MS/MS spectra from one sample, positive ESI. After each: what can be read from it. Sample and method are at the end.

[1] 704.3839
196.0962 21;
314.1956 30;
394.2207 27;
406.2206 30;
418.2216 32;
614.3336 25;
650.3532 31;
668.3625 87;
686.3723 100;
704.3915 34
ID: Neutral losses: H2O to 686.3723, 2 H2O to 668.3625, 3 H2O to 650.3532. Elutes at 163 s.

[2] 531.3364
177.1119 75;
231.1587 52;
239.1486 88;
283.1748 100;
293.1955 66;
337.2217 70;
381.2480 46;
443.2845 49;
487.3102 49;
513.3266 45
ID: Ion formula probably C24H51O12+. Estimated probability 0.65. Elutes at 244 s.
Peak formulas, by exact mass: 177.1119 C8H17O4+; 231.1587 C12H23O4+; 239.1486 C10H23O6+; 283.1748 C12H27O7+; 293.1955 C14H29O6+; 337.2217 C16H33O7+ (loss of C8H18O5); 381.2480 C18H37O8+ (loss of C6H14O4); 443.2845 C20H43O10+ (loss of C4H8O2); 487.3102 C22H47O11+ (loss of C2H4O); 513.3266 C24H49O11+ (loss of H2O)

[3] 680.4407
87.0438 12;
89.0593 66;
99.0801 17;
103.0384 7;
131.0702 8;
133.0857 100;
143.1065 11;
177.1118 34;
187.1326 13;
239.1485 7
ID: [M+NH4]+ of C30H62O15; a weak lead is OCCOCCOCCOCCOCCOCCOCCCCOCCOCCOCCOCCOCCOCCOCCO or something close to it. Class: Organooxygen compounds. Estimated probability 0.51. Elutes at 255 s.
Peak formulas, by exact mass: 87.0438 C4H7O2+; 89.0593 C4H9O2+; 99.0801 C6H11O+; 103.0384 C4H7O3+; 131.0702 C6H11O3+; 143.1065 C8H15O2+; 177.1118 C8H17O4+; 187.1326 C10H19O3+; 239.1485 C10H23O6+
Ranked candidates for C30H62O15 [M+NH4]+: 0.30 CCOCCOCCOCCOCCOCCOCCOCCOCCOCCOCCOCCOCCOCCOCCO; 0.17 OCCOCCOCCOCCOCCOCCOCCCCOCCOCCOCCOCCOCCOCCOCCO; 0.53 other

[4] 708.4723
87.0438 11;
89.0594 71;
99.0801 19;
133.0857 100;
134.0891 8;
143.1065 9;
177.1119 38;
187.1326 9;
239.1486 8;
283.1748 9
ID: Ion C32H70NO15+, likely [M+NH4]+ of C32H66O15; structure open. Class: Organooxygen compounds. Estimated probability 0.86. Elutes at 255 s.
Peak formulas, by exact mass: 87.0438 C4H7O2+; 89.0594 C4H9O2+; 99.0801 C6H11O+; 143.1065 C8H15O2+; 177.1119 C8H17O4+; 187.1326 C10H19O3+; 239.1486 C10H23O6+; 283.1748 C12H27O7+
Ranked candidates for C32H66O15 [M+NH4]+: 0.33 CCCCOCCOCCOCCOCCOCCOCCOCCOCCOCCOCCOCCOCCOCCOCCO; 0.67 other

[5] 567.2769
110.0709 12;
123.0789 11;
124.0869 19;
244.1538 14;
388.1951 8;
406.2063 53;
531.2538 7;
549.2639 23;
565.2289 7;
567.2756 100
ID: Neutral losses: H2O to 549.2639, 2 H2O to 531.2538. Low-mass fragments fit 110.0709 C5H8N3+. Elutes at 75 s.

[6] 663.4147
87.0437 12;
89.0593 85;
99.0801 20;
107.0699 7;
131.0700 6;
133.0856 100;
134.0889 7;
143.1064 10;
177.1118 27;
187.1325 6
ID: Ion formula probably C30H63O15+. Class: Organooxygen compounds. Estimated probability 0.85. Elutes at 257 s.
Peak formulas, by exact mass: 87.0437 C4H7O2+; 89.0593 C4H9O2+; 99.0801 C6H11O+; 107.0699 C4H11O3+; 131.0700 C6H11O3+; 143.1064 C8H15O2+; 177.1118 C8H17O4+; 187.1325 C10H19O3+

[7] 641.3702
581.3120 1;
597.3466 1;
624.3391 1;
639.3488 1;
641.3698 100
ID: The ion is C28H58NaO14+. This ion alone may not settle the call. Elutes at 256 s.

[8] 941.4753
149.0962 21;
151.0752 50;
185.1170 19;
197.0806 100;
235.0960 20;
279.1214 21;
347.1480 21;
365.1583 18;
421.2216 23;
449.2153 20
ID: Low-mass fragments fit 149.0962 C10H13O+. Elutes at 175 s.

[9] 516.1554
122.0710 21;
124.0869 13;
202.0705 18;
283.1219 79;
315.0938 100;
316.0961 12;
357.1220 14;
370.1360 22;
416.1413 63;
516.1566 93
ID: Low-mass fragments fit 122.0710 C6H8N3+. Elutes at 154 s.

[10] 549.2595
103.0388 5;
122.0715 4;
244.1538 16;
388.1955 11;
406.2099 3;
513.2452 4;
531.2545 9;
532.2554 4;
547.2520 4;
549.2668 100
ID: Low-mass fragments fit 103.0388 C4H7O3+. Elutes at 136 s.

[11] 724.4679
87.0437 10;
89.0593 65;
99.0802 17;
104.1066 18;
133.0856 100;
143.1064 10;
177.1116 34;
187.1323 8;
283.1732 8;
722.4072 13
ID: Ion C32H70NO16+, likely [M+NH4]+ of C32H66O16; structure open. Class: Organooxygen compounds. Estimated probability 0.77. Elutes at 258 s.
Peak formulas, by exact mass: 87.0437 C4H7O2+; 89.0593 C4H9O2+; 99.0802 C6H11O+; 143.1064 C8H15O2+; 177.1116 C8H17O4+; 187.1323 C10H19O3+; 283.1732 C12H27O7+

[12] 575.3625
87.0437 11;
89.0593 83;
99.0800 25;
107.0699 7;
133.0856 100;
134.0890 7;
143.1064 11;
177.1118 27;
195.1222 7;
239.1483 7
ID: Ion formula probably C26H55O13+. Class: Organooxygen compounds. Estimated probability 0.81. Elutes at 249 s.
Peak formulas, by exact mass: 87.0437 C4H7O2+; 89.0593 C4H9O2+; 99.0800 C6H11O+; 107.0699 C4H11O3+; 143.1064 C8H15O2+; 177.1118 C8H17O4+; 195.1222 C8H19O5+; 239.1483 C10H23O6+

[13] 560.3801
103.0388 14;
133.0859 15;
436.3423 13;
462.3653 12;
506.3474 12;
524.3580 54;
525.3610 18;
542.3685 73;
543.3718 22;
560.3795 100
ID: Ion C29H54NO9+, likely [M+H]+ of C29H53NO9; structure open. Estimated probability 0.86. Elutes at 193 s.
Peak formulas, by exact mass: 103.0388 C4H7O3+; 436.3423 C26H46NO4+ (loss of C3H8O5); 506.3474 C29H48NO6+ (loss of 3 H2O); 524.3580 C29H50NO7+ (loss of 2 H2O); 542.3685 C29H52NO8+ (loss of H2O); 560.3795 C29H54NO9+ precursor

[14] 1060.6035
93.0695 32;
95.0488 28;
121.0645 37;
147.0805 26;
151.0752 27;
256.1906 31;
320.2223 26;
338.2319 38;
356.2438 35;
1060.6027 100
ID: Ion formula probably C53H90NO20+. This ion alone may not settle the call. Estimated probability 0.77. Elutes at 196 s.
Peak formulas, by exact mass: 93.0695 C7H9+; 95.0488 C6H7O+; 121.0645 C8H9O+; 147.0805 C10H11O+; 151.0752 C9H11O2+; 256.1906 C14H26NO3+; 320.2223 C19H30NO3+; 338.2319 C19H32NO4+; 356.2438 C19H34NO5+; 1060.6027 C53H90NO20+ precursor

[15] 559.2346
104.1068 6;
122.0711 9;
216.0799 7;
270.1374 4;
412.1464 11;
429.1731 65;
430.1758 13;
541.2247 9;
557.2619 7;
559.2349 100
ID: Ion formula probably C23H39N6O6S2+. Estimated probability 0.65. Elutes at 176 s.
Peak formulas, by exact mass: 104.1068 C5H14NO+; 122.0711 C6H8N3+; 412.1464 C17H26N5O3S2+ (loss of C6H13NO3); 429.1731 C17H29N6O3S2+ (loss of C6H10O3); 541.2247 C23H37N6O5S2+ (loss of H2O); 559.2349 C23H39N6O6S2+ precursor
Ranked candidates for C23H38N6O6S2 [M+H]+: 0.14 CC(=C(CCO)SSCCNC(=O)CCNC(=O)C(O)C(C)(C)CO)N(C=O)Cc1cnc(C)nc1N (in silico); 0.86 other

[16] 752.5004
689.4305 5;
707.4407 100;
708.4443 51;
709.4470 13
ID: Ion C34H74NO16+, likely [M+NH4]+ of C34H70O16; structure open. Class: Organooxygen compounds. A better scan would help confirm this. Estimated probability 0.77. Elutes at 260 s.
Peak formulas, by exact mass: 689.4305 C32H65O15+ (loss of C2H9NO); 707.4407 C32H67O16+ (loss of C2H7N)

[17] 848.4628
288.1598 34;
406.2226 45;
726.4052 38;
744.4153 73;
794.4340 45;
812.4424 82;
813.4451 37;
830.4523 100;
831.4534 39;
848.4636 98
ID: Neutral losses: H2O to 830.4523, 2 H2O to 812.4424. Elutes at 171 s.

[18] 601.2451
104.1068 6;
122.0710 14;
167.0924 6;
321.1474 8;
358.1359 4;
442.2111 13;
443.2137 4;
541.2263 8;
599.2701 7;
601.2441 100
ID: Ion formula probably C25H41N6O7S2+. Estimated probability 0.51. Elutes at 184 s.
Peak formulas, by exact mass: 104.1068 C5H14NO+; 122.0710 C6H8N3+; 167.0924 C7H11N4O+; 442.2111 C19H32N5O5S+ (loss of C6H9NO2S); 541.2263 C23H37N6O5S2+ (loss of C2H4O2); 601.2441 C25H41N6O7S2+ precursor

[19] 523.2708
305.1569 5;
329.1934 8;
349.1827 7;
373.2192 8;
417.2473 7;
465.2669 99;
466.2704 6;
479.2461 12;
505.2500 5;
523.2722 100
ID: Formula candidates: C28H43O7S+, score 0.17. Elutes at 233 s.

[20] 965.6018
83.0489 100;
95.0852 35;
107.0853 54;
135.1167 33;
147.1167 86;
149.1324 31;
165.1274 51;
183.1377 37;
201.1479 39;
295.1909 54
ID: Low-mass fragments fit 165.1274 C11H17O+, 149.1324 C11H17+, 147.1167 C11H15+, 135.1167 C10H15+, 107.0853 C8H11+, 95.0852 C7H11+. Elutes at 228 s.

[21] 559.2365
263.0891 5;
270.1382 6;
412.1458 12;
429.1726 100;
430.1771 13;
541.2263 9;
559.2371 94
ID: Ion formula probably C23H39N6O6S2+. Class: Organooxygen compounds. Estimated probability 0.65. Elutes at 99 s.
Peak formulas, by exact mass: 270.1382 C11H20N5OS+; 412.1458 C17H26N5O3S2+ (loss of C6H13NO3); 429.1726 C17H29N6O3S2+ (loss of C6H10O3); 541.2263 C23H37N6O5S2+ (loss of H2O); 559.2371 C23H39N6O6S2+ precursor
Ranked candidates for C23H38N6O6S2 [M+H]+: 0.14 CC(=C(CCO)SSCCNC(=O)CCNC(=O)C(O)C(C)(C)CO)N(C=O)Cc1cnc(C)nc1N (in silico); 0.86 other

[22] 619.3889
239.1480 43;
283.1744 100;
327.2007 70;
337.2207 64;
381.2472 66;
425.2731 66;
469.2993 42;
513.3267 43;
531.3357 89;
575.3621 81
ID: Ion formula probably C28H59O14+. This ion alone may not settle the call. Estimated probability 0.86. Elutes at 254 s.
Peak formulas, by exact mass: 239.1480 C10H23O6+; 283.1744 C12H27O7+; 327.2007 C14H31O8+; 337.2207 C16H33O7+; 381.2472 C18H37O8+; 425.2731 C20H41O9+ (loss of C8H18O5); 469.2993 C22H45O10+ (loss of C6H14O4); 513.3267 C24H49O11+ (loss of C4H10O3); 531.3357 C24H51O12+ (loss of C4H8O2); 575.3621 C26H55O13+ (loss of C2H4O)

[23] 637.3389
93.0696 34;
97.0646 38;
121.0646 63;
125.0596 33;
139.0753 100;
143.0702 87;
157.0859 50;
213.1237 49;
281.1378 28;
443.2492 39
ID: Low-mass fragments fit 157.0859 C8H13O3+, 143.0702 C7H11O3+, 125.0596 C7H9O2+, 121.0646 C8H9O+, 97.0646 C6H9O+, 93.0696 C7H9+. Elutes at 192 s.

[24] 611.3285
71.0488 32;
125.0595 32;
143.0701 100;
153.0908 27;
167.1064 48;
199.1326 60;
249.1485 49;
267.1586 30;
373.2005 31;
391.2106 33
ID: Low-mass fragments fit 143.0701 C7H11O3+, 125.0595 C7H9O2+. Elutes at 171 s.

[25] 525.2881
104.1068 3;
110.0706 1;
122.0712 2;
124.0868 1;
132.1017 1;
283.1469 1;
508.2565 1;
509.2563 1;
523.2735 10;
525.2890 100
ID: Ion formula probably C22H46NaO12+. This ion alone may not settle the call. Elutes at 194 s.

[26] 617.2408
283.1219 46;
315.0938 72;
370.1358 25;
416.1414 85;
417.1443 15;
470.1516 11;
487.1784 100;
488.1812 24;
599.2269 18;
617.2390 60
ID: No confident match or formula. Elutes at 173 s.

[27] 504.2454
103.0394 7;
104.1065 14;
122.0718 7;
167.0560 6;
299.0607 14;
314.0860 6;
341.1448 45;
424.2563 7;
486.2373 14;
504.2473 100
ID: Low-mass fragments fit 104.1065 C5H14NO+, 103.0394 C4H7O3+. Elutes at 111 s.

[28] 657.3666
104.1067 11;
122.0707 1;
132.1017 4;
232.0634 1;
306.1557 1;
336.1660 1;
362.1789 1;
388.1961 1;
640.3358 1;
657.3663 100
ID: Ion formula probably C28H58NaO15+. This ion alone may not settle the call. Elutes at 226 s.

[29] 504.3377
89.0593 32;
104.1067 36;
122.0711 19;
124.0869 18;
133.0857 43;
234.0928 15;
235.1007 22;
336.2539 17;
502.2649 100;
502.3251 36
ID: Low-mass fragments fit 122.0711 C6H8N3+, 104.1067 C5H14NO+, 89.0593 C4H9O2+. Elutes at 235 s.

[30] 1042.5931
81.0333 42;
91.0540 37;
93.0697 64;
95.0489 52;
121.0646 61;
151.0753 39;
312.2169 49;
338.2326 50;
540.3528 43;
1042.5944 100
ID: Ion formula probably C53H88NO19+. Estimated probability 0.86. Elutes at 206 s.
Peak formulas, by exact mass: 81.0333 C5H5O+; 91.0540 C7H7+; 93.0697 C7H9+; 95.0489 C6H7O+; 121.0646 C8H9O+; 151.0753 C9H11O2+; 312.2169 C17H30NO4+; 338.2326 C19H32NO4+; 1042.5944 C53H88NO19+ precursor

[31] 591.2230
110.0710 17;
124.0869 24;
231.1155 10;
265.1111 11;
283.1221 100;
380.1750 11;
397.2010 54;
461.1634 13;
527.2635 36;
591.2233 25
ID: Low-mass fragments fit 110.0710 C5H8N3+. Elutes at 146 s.

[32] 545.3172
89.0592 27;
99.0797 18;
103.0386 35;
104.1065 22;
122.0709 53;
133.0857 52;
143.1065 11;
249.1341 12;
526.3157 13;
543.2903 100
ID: Low-mass fragments fit 143.1065 C8H15O2+, 122.0709 C6H8N3+, 104.1065 C5H14NO+, 103.0386 C4H7O3+, 89.0592 C4H9O2+. Elutes at 247 s.

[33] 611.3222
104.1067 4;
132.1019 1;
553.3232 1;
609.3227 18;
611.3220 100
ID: Ion formula probably C26H52NaO14+. This ion alone may not settle the call. Elutes at 252 s.

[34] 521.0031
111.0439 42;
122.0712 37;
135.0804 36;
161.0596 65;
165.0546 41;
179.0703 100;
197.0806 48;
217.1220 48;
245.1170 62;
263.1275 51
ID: Low-mass fragments fit 135.0804 C9H11O+, 111.0439 C6H7O2+. Elutes at 173 s.

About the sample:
Source: Ostreopsis
Acquired on: LTQ Orbitrap Elite
This injection: extract: PPL solid phase extraction at pH 8; material: culture supernatant; method: HCD 25 fragmentation
Project: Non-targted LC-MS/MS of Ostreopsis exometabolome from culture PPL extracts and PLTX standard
